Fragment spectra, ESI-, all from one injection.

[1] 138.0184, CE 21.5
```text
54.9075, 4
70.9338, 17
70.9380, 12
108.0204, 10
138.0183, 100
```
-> Reads as inorganic or metal-containing ion. This scan alone may not settle the call. Confidence 0.78. Retention 15.2 min.

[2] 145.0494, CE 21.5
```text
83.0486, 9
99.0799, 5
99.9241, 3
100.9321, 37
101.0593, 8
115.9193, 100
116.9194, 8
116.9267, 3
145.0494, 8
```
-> Reads as inorganic or metal-containing ion. Confidence 0.80. The spectrum may be mixed. Retention 15.2 min.

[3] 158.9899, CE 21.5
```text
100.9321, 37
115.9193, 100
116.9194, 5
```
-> Reads as inorganic or metal-containing ion. Confidence 0.80. The spectrum may be mixed. Retention 15.2 min.

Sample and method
Species: Solanum lycopersicum
MS platform: Thermo Q Exactive Plus Orbitrap
Preparation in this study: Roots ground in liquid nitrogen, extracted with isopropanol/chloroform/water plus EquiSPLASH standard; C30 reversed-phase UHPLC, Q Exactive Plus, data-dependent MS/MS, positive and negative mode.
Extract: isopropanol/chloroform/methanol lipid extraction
Material: roots
Treatment: control (no waterlogging)
Strain: Moneymaker
Method: C30 reversed phase, negative mode
Title: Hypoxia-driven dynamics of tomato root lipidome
